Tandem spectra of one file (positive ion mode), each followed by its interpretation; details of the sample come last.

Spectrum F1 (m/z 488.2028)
196.0968:336 C10H14NO3+
179.0703:221 C10H11O3+
136.0757:999 C8H10NO+
89.0602:42 C4H9O2+
73.0290:30
Result: Ion formula probably C24H30N3O8+. Confidence 0.71. RT 387 s.

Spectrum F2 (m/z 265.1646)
262.7122:35
240.0948:65
223.0743:34
219.1382:43
198.0484:58
152.8851:35
135.1076:34
131.0702:158 C6H11O3+
129.8605:40
117.0912:73 C6H13O2+
115.0758:83 C6H11O2+
103.0757:146 C5H11O2+
101.0603:138 C5H9O2+
93.8689:37
89.0601:37
87.0446:180 C4H7O2+
81.0702:37
80.9484:46
73.0290:53 C3H5O2+
59.0499:999 C3H7O+
57.0343:38
Result: [M+H]+ of C12H24O6; best candidate, uncertain: 18-Crown-6, C1COCCOCCOCCOCCOCCO1. Confidence 0.57. RT 384 s.
Candidates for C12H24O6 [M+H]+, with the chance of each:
  18-Crown-6, C1COCCOCCOCCOCCOCCO1 0.57
  1,3,6,9,12,15-hexaoxacyclooctadecane, C1COCCOCCOCCOCCOCOC1 0.12
  something else 0.31

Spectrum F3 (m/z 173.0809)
173.0799:999 C8H13O4+ precursor
167.9510:48
155.1070:19
155.0704:396 C8H11O3+ loss of H2O
149.9405:596
145.0544:68
137.0961:18
137.0596:45 C8H9O2+ loss of 2 H2O
131.9299:261
129.0548:150 C6H9O3+ loss of C2H4O
127.0756:106 C7H11O2+ loss of CH2O2
113.0601:59 C6H9O2+ loss of C2H4O2
111.0444:416 C6H7O2+ loss of C2H6O2
109.1015:77
109.0648:19
101.0601:170 C5H9O2+ loss of C3H4O2
99.0445:24 C5H7O2+ loss of C3H6O2
96.8934:49
95.0860:21
90.9037:84
87.0444:48 C4H7O2+ loss of C4H6O2
85.0654:26 C5H9O+ loss of C3H4O3
83.0497:95 C5H7O+ loss of C3H6O3
71.0862:21
71.0499:21
69.0706:47 C5H9+
57.0707:22
55.0551:74 C4H7+
Result: Composition C8H13O4+; not identified further. Confidence 0.96. RT 387 s.

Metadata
Study organism: Bathymodiolus antarcticus|1684310
MS platform: Q Exactive
Preparation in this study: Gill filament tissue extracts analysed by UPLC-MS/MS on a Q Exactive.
Study design: Spatial metabolomics of deep-sea mussel gill tissue hosting intracellular symbiotic bacteria. The UPLC-MS/MS assay profiles gill filament extracts from several Bathymodiolus and related mussel species, alongside blanks.
Material: gill filament
Project: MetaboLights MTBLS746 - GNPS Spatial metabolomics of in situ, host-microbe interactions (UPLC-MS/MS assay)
